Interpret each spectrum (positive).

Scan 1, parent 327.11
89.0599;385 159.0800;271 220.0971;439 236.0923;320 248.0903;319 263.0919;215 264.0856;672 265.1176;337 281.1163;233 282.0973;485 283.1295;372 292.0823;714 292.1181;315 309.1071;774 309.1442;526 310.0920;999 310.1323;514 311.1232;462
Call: Low-mass fragments fit 89.0599 C4H9O2+. Observed at 1.1 min.

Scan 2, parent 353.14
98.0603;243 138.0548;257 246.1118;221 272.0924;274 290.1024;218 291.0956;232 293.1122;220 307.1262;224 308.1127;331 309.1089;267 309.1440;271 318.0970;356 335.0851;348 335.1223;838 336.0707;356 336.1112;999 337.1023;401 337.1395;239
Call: Low-mass fragments fit 98.0603 C5H8NO+. Observed at 1.1 min.

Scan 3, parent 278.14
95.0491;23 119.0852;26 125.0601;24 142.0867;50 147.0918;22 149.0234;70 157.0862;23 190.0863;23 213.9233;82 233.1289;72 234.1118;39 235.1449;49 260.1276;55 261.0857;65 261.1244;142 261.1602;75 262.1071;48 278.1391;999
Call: Low-mass fragments fit 157.0862 C8H13O3+, 142.0867 C7H12NO2+, 125.0601 C7H9O2+, 119.0852 C9H11+. Observed at 1.1 min.

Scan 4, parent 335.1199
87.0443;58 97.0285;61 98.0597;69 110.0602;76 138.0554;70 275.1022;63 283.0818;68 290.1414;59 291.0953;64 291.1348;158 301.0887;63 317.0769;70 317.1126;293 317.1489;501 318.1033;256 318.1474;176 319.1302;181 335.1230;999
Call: Low-mass fragments fit 138.0554 C7H8NO2+, 110.0602 C6H8NO+, 87.0443 C4H7O2+. Observed at 1.1 min.

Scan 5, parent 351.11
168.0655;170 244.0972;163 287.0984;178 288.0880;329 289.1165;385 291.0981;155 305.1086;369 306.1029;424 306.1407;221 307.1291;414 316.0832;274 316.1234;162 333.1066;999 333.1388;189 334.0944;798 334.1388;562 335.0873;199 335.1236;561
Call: Unassigned. Observed at 1.1 min.

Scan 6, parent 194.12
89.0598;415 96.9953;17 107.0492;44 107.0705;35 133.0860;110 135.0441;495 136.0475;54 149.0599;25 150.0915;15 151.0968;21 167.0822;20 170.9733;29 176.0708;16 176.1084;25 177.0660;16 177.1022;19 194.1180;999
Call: Low-mass fragments fit 89.0598 C4H9O2+. Observed at 1.1 min.

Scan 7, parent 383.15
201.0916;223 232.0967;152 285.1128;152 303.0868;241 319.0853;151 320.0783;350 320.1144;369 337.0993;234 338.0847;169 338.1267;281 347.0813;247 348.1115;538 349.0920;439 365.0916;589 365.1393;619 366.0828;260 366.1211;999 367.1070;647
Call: No confident match or formula. Observed at 1.2 min.

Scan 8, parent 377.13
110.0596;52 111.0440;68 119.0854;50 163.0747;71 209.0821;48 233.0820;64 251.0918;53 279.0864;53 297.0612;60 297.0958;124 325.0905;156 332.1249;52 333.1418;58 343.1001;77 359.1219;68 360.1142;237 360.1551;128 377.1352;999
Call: Low-mass fragments fit 119.0854 C9H11+. Observed at 1.2 min.

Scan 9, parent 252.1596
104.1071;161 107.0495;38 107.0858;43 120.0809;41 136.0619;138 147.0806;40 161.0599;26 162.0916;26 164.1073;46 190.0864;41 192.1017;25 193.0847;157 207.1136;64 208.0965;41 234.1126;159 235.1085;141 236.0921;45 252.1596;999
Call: Low-mass fragments fit 164.1073 C10H14NO+, 120.0809 C8H10N+, 107.0858 C8H11+, 107.0495 C7H7O+, 104.1071 C5H14NO+. Observed at 1.2 min.

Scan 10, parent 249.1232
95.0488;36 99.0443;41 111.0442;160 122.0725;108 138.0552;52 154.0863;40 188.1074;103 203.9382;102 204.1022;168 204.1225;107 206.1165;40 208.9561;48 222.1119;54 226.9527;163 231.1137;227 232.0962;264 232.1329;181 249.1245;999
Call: Low-mass fragments fit 138.0552 C7H8NO2+, 111.0442 C6H7O2+, 99.0443 C5H7O2+. Observed at 1.2 min.

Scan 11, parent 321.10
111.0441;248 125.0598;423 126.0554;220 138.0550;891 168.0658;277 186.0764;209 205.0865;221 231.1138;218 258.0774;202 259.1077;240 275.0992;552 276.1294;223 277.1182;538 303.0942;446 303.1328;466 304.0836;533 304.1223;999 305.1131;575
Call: Low-mass fragments fit 168.0658 C8H10NO3+, 126.0554 C6H8NO2+, 125.0598 C7H9O2+. Observed at 1.2 min.

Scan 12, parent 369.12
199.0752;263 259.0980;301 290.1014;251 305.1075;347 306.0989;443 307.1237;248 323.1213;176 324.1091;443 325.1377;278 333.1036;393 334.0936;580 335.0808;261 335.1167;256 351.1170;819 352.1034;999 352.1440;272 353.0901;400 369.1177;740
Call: Likely metal adduct ion. Observed at 1.2 min.

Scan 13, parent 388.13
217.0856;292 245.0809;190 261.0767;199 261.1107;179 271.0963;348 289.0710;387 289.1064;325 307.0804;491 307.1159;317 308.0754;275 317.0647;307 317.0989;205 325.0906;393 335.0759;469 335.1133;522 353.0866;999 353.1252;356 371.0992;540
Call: No confident match or formula. Observed at 1.2 min.

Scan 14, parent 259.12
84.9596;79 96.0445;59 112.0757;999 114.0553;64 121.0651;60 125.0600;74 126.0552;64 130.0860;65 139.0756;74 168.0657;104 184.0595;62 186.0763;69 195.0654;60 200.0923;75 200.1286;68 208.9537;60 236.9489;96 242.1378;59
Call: Low-mass fragments fit 126.0552 C6H8NO2+, 125.0600 C7H9O2+, 121.0651 C8H9O+, 114.0553 C5H8NO2+, 96.0445 C5H6NO+. Observed at 1.3 min.

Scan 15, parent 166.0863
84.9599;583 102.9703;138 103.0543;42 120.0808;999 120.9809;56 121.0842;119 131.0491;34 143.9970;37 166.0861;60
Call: Low-mass fragments fit 120.0808 C8H10N+. Observed at 1.5 min.

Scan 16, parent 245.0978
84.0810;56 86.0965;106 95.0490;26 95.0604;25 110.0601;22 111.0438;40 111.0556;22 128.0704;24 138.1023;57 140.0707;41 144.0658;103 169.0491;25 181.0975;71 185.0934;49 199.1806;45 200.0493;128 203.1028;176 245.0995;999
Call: Not annotated. Observed at 1.5 min.

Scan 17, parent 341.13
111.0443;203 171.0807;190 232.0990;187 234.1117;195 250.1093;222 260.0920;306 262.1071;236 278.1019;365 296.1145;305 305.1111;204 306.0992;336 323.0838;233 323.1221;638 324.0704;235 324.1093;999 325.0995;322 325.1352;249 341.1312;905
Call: Likely metal adduct ion. Observed at 1.5 min.

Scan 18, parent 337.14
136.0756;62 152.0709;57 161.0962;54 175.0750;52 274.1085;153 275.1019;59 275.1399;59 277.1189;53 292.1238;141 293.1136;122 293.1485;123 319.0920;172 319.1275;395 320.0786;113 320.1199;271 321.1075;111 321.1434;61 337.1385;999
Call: Low-mass fragments fit 152.0709 C8H10NO2+. Observed at 1.5 min.

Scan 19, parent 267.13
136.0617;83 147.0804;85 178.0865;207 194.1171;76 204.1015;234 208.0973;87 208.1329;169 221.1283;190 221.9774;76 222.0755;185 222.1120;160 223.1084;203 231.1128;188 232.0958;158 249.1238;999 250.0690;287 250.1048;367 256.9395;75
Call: Reads as calcium adduct ion (CaC10H27O3S+). Observed at 1.6 min.

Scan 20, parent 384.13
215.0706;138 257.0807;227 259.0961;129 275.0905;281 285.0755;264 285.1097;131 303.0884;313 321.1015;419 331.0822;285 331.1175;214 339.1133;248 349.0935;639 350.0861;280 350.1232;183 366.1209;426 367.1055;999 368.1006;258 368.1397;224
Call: Unknown. Observed at 1.6 min.

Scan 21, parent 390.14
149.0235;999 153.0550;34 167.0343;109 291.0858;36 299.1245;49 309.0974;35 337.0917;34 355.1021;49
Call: No annotation. Observed at 1.7 min.

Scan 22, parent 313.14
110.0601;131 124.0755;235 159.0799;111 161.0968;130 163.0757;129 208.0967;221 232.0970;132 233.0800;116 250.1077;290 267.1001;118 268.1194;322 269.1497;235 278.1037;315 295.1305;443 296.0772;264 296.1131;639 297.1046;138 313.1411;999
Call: No annotation. Observed at 1.7 min.

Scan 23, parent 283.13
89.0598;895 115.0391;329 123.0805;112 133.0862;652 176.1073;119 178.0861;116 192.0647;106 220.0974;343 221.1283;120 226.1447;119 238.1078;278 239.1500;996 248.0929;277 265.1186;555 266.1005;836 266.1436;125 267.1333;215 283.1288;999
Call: Low-mass fragments fit 133.0862 C6H13O3+, 115.0391 C5H7O3+, 89.0598 C4H9O2+. Observed at 1.8 min.

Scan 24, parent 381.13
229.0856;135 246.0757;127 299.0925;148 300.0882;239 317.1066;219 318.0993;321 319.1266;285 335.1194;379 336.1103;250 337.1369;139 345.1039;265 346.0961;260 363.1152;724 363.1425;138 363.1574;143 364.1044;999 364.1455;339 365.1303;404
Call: Unknown. Observed at 1.8 min.

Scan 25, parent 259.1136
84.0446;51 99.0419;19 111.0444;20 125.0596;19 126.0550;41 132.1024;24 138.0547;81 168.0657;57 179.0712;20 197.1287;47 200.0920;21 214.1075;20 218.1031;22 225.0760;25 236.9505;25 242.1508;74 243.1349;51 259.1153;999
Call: Low-mass fragments fit 132.1024 C6H14NO2+. Observed at 1.9 min.

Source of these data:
Source given for the study: environmental samples
MS platform: Q Exactive
Study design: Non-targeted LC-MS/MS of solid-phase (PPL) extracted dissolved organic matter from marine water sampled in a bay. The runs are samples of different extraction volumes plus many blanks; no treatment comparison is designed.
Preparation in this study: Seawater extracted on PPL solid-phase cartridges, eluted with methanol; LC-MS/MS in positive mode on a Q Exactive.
Material: seawater dissolved organic matter
Method: positive mode
Extract: PPL solid-phase extraction
Study: Marine DOM Hawaii K-Bay Survey
Accession: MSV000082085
